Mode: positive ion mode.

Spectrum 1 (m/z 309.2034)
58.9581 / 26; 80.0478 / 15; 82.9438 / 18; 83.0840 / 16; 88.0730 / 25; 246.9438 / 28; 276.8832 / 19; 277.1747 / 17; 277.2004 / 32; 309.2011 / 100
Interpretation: Mass differences fit CH4O to 277.1747. No confident formula. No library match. RT 858 s.

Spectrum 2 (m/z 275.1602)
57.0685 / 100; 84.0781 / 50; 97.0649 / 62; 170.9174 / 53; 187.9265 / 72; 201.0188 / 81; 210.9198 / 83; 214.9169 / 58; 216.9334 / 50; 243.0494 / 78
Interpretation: No confident formula. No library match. RT 859 s.

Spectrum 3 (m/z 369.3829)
57.0682 / 8 C4H9+; 71.0829 / 3; 107.0870 / 3 C8H11+; 130.1587 / 27 C8H20N+; 135.0758 / 3; 214.2521 / 14 C14H32N+; 215.2520 / 3; 232.9667 / 3; 285.9789 / 2; 369.3831 / 100 C23H49N2O+ precursor
Interpretation: Tentatively 1-octyl-3-tetradecylurea, CCCCCCCCCCCCCCNC(=O)NCCCCCCCC or a related isomer (C23H48N2O, [M+H]+). Class: Organic carbonic acids and derivatives. A better scan would help confirm this. Confidence 0.70. RT 860 s.
Chance of each structure for C23H48N2O [M+H]+: 1-octyl-3-tetradecylurea, CCCCCCCCCCCCCCNC(=O)NCCCCCCCC: 0.70; something else: 0.30

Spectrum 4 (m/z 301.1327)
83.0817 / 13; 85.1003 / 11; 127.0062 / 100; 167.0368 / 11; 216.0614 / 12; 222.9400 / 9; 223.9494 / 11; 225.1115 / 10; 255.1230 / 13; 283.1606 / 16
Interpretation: No confident formula. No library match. RT 860 s.

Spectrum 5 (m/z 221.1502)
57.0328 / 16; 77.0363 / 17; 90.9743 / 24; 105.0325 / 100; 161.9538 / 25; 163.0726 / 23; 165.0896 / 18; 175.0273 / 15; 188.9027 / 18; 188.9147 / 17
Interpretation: Ion formula probably C12H22NaO2+. Another ion of the same compound would help confirm this. RT 861 s.

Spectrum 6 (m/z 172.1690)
56.9622 / 11; 57.0704 / 18 C4H9+; 67.0539 / 9 C5H7+; 72.0812 / 7 C4H10N+; 85.1047 / 8; 88.0756 / 7 C4H10NO+ (C6H12 lost); 102.0918 / 24 C5H12NO+ (C5H10 lost); 123.9685 / 9; 140.0592 / 6; 172.1690 / 100 C10H22NO+ precursor
Interpretation: Likely formula C10H21NO ([M+H]+, ion C10H22NO+). Confidence 0.87. RT 864 s.
Chance of each structure for C10H21NO [M+H]+: Decanamide, CCCCCCCCCC(N)=O: 0.13; something else: 0.87

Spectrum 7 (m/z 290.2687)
58.0645 / 7 C3H8N+; 74.0597 / 18 C3H8NO+; 84.9596 / 12; 88.0725 / 7; 122.0785 / 22; 197.9292 / 5; 220.0484 / 6; 229.9929 / 8; 242.2455 / 46 C15H32NO+ (CH4O2 lost); 290.2686 / 100 C16H36NO3+ precursor
Interpretation: Likely formula C16H35NO3 ([M+H]+, ion C16H36NO3+). A better scan would help confirm this. Confidence 0.75. RT 865 s.

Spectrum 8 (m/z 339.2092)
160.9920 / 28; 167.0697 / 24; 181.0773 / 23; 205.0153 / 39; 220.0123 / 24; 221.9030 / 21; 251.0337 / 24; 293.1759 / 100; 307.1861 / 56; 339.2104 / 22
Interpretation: Ion formula probably C21H27N2O2+. Some main peaks are unassigned, so the spectrum may be mixed. RT 866 s.

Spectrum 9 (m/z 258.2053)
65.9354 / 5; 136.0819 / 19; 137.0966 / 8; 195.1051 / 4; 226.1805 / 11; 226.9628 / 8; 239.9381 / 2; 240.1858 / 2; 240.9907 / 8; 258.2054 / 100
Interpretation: Ion formula probably C14H28NO3+. A better scan would help confirm this. RT 867 s.

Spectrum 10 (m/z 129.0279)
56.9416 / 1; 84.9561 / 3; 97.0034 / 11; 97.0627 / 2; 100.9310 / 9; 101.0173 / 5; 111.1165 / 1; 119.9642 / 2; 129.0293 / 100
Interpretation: Reads as inorganic or metal-containing ion. A better scan would help confirm this. Confidence 0.74. RT 868 s.

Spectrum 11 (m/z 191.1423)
91.0562 / 18; 105.0682 / 47 C8H9+ (C5H10O lost); 119.0834 / 29; 123.0799 / 21 C8H11O+ (C5H8 lost); 131.0835 / 18; 133.0959 / 20; 149.0952 / 22 C10H13O+ (C3H6 lost); 163.1124 / 23 C11H15O+ (C2H4 lost); 175.1101 / 39 C12H15O+ (CH4 lost); 191.1412 / 100 C13H19O+ precursor
Interpretation: Ion formula probably C13H19O+. Confidence 0.86. RT 869 s.
Chance of each structure for C13H18O [M+H]+: 3-(4-Isopropylphenyl)isobutyraldehyde, CC(C=O)Cc1ccc(C(C)C)cc1: 0.26; 4-[(E)-but-2-enylidene]-3,5,5-trimethylcyclohex-2-en-1-one, CC=CC=C1C(C)=CC(=O)CC1(C)C: 0.08; Megastigmatrienone, C=CC=CC1C(C)=CC(=O)CC1(C)C: 0.05; something else: 0.61

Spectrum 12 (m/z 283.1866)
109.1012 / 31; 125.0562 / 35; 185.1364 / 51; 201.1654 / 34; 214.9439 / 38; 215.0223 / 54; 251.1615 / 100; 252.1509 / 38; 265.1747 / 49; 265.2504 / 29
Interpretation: Mass differences fit H2O to 265.1747, CH4O to 251.1615. No confident formula. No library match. RT 869 s.

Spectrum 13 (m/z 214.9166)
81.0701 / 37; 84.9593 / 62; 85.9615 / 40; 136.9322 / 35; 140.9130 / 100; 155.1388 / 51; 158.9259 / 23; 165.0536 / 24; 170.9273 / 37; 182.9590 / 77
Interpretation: Mass differences fit CO2 to 170.9273. No confident formula. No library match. RT 870 s.

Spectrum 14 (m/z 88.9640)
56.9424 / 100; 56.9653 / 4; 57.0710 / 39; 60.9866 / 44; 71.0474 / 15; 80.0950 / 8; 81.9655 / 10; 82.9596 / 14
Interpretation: Reads as inorganic or metal-containing ion. Confidence 0.80. RT 871 s.

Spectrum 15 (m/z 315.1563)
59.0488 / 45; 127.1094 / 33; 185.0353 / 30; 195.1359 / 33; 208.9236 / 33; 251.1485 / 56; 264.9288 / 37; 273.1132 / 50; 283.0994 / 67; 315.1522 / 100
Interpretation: No confident formula. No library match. RT 874 s.

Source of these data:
Instrument: 6545 Q-TOF LC/MS
Study design: Bronchoalveolar lavage fluid from mice with or without induced acute respiratory distress syndrome (ARDS) was profiled by untargeted metabolomics. ARDS mice were treated with engineered extracellular vesicles carrying IL10 or IL4, compared with LPS-only and sham groups and healthy controls.
Run type: blank
Title: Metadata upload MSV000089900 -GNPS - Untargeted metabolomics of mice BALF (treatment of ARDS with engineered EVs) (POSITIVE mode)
Tags: BALF, Mouse, ARDS, Extracellular vesicles
Accession: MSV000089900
